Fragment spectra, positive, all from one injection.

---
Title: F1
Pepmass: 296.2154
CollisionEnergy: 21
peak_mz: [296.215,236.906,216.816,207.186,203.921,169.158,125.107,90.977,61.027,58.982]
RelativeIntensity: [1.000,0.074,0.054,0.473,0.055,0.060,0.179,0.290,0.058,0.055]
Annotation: No confident match or formula. Retention 29.0 min.

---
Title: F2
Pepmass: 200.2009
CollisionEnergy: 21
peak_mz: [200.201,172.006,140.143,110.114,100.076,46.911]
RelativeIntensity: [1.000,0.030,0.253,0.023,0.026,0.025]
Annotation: C12H26NO+; most likely C12H25NO as [M+H]+. No structure assigned. (p = 0.78). Retention 29.0 min.
Peak assignments: 100.076 C5H10NO+ | 140.143 C9H18N+ (loss of C3H8O) | 200.201 C12H26NO+ precursor

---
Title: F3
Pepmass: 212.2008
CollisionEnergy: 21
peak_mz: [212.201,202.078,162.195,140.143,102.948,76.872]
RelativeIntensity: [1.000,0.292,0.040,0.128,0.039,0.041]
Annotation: Tentative composition C13H26NO+. Retention 29.0 min.

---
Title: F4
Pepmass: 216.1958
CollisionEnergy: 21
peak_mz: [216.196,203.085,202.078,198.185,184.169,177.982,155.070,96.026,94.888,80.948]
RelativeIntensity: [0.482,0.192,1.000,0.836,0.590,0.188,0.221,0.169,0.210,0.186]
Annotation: The ion is C12H26NO2+. Some main peaks are unassigned, so the spectrum may be mixed. Retention 29.1 min.

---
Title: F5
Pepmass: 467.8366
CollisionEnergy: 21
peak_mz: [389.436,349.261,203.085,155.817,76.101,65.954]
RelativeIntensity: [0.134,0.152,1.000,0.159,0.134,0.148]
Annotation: Reads as inorganic or metal-containing ion. This scan alone may not settle the call. (p = 0.78). Retention 29.1 min.

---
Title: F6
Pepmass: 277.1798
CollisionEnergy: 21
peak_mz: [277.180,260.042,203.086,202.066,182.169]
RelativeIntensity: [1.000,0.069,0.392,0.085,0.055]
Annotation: Tentative composition C17H25O3+. This scan alone may not settle the call. Retention 29.1 min.

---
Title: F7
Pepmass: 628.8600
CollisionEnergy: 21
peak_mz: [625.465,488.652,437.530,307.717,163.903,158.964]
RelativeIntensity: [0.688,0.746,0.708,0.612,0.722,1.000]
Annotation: Reads as inorganic or metal-containing ion. (p = 0.65). Retention 29.1 min.

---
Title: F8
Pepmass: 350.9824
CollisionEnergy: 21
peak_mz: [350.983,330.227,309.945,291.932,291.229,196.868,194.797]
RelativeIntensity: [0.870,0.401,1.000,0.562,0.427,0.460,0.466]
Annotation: Reads as inorganic or metal-containing ion. (p = 0.65). Retention 29.1 min.

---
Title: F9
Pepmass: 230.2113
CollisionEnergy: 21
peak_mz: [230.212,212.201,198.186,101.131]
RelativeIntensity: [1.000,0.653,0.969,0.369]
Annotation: C13H28NO2+; most likely C13H27NO2 as [M+H]+. No structure assigned. (p = 0.80). Retention 29.2 min.
Peak assignments: 198.186 C12H24NO+ (loss of CH4O) | 212.201 C13H26NO+ (loss of H2O) | 230.212 C13H28NO2+ precursor

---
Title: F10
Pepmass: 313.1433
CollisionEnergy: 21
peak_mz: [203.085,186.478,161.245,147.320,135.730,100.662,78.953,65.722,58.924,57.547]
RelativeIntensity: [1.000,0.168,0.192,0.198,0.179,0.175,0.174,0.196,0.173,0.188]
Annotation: Tentative composition C19H21O4+. Some main peaks are unassigned, so the spectrum may be mixed. Retention 29.2 min.

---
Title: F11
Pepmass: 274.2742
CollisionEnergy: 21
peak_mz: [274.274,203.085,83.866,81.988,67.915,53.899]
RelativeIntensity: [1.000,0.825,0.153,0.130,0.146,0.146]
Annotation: Tentative composition C16H36NO2+. Some main peaks are unassigned, so the spectrum may be mixed. Retention 29.2 min.

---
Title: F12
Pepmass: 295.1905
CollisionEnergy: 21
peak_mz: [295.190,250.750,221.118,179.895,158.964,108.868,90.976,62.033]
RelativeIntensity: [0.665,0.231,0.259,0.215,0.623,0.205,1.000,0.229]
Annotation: Tentative composition C17H27O4+. This ion alone may not settle the call. Some main peaks are unassigned, so the spectrum may be mixed. The spectrum may be mixed. Retention 29.2 min.

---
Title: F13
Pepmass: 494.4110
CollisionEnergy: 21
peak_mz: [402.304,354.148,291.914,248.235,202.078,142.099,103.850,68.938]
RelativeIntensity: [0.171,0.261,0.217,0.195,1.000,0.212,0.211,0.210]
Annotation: Tentative composition C30H54NO4+. The selected precursor is its M+2 isotope peak. Retention 29.2 min.

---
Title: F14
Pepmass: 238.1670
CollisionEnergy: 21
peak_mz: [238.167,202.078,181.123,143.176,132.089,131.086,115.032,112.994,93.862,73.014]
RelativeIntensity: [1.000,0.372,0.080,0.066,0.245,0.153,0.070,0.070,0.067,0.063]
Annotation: The ion is C18H21+. The selected precursor is its M+1 isotope peak. Retention 29.3 min.

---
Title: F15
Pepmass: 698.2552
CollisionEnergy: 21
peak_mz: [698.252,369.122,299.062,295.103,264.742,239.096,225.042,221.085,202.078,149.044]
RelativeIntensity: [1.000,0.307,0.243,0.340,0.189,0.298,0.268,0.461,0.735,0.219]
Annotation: Reads as siloxane background ion. This scan alone may not settle the call. (p = 0.93). Retention 29.3 min.

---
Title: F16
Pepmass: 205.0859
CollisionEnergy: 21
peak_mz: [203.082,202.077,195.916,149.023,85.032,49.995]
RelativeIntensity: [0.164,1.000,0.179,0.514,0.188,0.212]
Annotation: Tentative composition C12H13O3+. Retention 29.3 min.

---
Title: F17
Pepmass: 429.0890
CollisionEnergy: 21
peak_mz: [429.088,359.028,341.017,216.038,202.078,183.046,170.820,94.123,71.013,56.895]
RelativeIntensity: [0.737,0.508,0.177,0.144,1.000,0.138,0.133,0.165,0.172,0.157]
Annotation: Reads as siloxane background ion. This scan alone may not settle the call. (p = 0.93) The spectrum may be mixed. Retention 29.3 min.

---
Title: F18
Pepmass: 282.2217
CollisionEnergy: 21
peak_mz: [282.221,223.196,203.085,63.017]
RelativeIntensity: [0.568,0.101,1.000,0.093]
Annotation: Tentative composition C20H28N+. Some main peaks are unassigned, so the spectrum may be mixed. Retention 29.3 min.

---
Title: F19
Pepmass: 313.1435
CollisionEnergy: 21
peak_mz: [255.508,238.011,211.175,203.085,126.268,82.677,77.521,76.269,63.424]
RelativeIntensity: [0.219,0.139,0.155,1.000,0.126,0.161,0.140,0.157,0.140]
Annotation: Tentative composition C19H21O4+. Some main peaks are unassigned, so the spectrum may be mixed. Retention 29.4 min.

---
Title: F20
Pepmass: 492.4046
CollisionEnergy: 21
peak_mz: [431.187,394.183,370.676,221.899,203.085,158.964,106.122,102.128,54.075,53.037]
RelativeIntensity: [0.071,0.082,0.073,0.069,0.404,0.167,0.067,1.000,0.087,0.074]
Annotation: Tentative composition C30H54NO4+. This scan alone may not settle the call. (p = 0.83). Retention 29.4 min.
Peak assignments: 102.128 C6H16N+

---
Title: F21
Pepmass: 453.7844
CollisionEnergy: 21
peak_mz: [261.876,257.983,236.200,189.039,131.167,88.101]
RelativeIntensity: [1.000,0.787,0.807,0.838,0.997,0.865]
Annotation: Reads as inorganic or metal-containing ion. This scan alone may not settle the call. (p = 0.76). Retention 29.4 min.

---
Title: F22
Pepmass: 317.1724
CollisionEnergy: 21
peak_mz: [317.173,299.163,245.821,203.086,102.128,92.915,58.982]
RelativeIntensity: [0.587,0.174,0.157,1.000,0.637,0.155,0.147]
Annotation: Unknown. The spectrum may be mixed. Retention 29.4 min.

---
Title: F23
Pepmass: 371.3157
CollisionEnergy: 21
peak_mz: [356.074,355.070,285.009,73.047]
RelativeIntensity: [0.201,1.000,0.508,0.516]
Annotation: Reads as siloxane background ion. (p = 0.95) The spectrum may be mixed. Retention 29.4 min.

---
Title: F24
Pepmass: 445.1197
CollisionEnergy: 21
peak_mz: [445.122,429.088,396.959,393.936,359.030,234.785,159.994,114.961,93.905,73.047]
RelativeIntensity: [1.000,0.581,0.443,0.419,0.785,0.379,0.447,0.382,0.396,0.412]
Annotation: Reads as siloxane background ion. This scan alone may not settle the call. (p = 0.93). Retention 29.4 min.

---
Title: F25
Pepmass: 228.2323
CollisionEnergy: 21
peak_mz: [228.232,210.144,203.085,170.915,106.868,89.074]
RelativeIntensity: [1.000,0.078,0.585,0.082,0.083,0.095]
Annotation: The ion is C14H30NO+. This scan alone may not settle the call. Retention 29.4 min.

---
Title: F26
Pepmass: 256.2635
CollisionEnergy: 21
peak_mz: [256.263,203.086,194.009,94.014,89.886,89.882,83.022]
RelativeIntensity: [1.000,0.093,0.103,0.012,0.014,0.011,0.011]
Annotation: Tentative composition C16H34NO+. Retention 29.4 min.

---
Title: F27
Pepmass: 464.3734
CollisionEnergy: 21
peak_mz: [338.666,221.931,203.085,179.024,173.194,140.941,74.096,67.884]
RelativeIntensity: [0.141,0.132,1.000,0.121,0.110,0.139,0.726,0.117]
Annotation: Tentative composition C28H50NO4+. Retention 29.4 min.

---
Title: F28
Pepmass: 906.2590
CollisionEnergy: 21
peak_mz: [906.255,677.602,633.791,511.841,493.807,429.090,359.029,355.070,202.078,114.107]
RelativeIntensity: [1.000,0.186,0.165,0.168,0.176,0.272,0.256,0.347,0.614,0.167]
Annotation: Reads as siloxane background ion. This scan alone may not settle the call. (p = 0.93). Retention 29.5 min.

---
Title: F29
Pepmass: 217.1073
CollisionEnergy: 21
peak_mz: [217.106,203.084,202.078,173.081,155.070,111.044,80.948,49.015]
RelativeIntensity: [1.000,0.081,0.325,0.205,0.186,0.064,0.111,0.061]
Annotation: Tentative composition C10H17O5+. The call may need more than this one scan. Retention 29.5 min.

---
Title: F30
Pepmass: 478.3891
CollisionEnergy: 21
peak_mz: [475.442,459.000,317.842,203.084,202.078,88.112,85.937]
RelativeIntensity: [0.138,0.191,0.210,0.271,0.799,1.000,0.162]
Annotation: Tentative composition C29H52NO4+. This scan alone may not settle the call. Retention 29.5 min.

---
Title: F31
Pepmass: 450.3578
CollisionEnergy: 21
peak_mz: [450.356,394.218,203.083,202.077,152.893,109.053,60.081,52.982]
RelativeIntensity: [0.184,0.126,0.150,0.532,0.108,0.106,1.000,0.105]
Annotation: Tentative composition C27H48NO4+. This scan alone may not settle the call. Retention 29.5 min.

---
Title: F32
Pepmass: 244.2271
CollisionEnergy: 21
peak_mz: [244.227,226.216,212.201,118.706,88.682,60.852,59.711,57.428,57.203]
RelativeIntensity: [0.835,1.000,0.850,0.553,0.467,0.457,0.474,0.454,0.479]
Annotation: C14H30NO2+; most likely C14H29NO2 as [M+H]+. No structure assigned. Some main peaks are unassigned, so the spectrum may be mixed. Retention 29.5 min.

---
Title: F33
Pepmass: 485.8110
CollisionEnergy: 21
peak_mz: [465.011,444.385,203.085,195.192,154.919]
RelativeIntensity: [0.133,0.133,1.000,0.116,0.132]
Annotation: Reads as inorganic or metal-containing ion. This scan alone may not settle the call. (p = 0.78). Retention 29.5 min.

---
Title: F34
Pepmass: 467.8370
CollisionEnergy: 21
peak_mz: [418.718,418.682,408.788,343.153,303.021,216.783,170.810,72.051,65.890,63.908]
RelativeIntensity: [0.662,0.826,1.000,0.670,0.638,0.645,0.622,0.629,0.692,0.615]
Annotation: Reads as inorganic or metal-containing ion. (p = 0.65). Retention 29.5 min.

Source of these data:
Sample origin: Homo sapiens; human cytomegalovirus
Instrument: Thermo Orbitrap Exploris 240
Method: positive mode, reversed phase C18
Material: cultured primary fibroblast cells
Treatment: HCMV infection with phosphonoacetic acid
Dose: 100 ug/mL
Strain: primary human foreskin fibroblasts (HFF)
Time: 72 hours post infection
Dataset: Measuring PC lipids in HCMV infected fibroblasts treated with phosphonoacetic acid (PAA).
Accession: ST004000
